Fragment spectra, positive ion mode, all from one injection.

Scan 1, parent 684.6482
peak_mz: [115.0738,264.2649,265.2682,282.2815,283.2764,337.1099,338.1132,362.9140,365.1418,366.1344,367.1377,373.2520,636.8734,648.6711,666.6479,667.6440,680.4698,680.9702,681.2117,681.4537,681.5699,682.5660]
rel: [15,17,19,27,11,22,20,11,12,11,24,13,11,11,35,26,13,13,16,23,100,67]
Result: Tentative composition C42H86NO5+. Some main peaks are unassigned, so the spectrum may be mixed. Elutes at 10.8 min.

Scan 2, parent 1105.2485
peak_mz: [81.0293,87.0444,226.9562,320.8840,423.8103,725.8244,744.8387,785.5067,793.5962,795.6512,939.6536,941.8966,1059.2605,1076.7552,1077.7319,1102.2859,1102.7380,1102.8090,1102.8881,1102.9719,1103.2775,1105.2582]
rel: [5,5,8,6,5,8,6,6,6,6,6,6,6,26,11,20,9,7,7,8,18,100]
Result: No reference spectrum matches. Formula: undetermined. Small ions: 87.0444 C4H7O2+. Elutes at 10.9 min.

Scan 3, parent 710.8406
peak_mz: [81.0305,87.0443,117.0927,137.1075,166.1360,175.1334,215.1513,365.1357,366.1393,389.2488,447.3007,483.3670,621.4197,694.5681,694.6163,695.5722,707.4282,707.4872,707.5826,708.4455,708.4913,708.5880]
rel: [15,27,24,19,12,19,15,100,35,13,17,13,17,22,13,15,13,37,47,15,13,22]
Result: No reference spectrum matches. Formula: undetermined. Small ions: 137.1075 C8H13N2+, 87.0443 C4H7O2+. Elutes at 11.0 min.

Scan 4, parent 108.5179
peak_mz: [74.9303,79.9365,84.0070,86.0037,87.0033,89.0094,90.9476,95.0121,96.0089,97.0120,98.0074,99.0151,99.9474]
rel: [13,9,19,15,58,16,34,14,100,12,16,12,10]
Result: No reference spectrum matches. Formula: undetermined. Elutes at 11.1 min.

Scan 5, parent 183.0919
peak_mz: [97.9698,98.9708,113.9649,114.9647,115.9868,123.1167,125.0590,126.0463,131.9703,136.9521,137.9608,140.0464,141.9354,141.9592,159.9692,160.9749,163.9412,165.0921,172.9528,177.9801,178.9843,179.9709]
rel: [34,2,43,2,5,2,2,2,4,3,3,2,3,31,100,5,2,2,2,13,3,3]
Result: Reads as inorganic or metal-containing ion. Confidence 0.80. Elutes at 11.7 min.

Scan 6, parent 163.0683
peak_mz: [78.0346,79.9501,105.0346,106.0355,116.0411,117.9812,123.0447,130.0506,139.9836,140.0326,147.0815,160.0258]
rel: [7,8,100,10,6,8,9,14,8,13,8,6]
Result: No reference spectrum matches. Formula: undetermined. Elutes at 11.8 min.

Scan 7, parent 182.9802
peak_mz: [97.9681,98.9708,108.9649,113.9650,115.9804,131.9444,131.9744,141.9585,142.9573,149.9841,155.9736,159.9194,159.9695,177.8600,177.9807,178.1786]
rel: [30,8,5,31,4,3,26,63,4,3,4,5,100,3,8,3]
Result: Reads as inorganic or metal-containing ion. Confidence 0.80. Elutes at 12.9 min.

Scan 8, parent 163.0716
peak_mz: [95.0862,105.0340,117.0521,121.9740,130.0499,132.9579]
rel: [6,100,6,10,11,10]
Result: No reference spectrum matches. Formula: undetermined. Small ions: 130.0499 C5H8NO3+. Elutes at 12.9 min.

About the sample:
Source: Homo sapiens
MS platform: maXis
Study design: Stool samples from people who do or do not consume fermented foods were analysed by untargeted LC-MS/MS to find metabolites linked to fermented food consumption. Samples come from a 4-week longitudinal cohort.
Material: feces
Data set: Danone fermentation study
Repository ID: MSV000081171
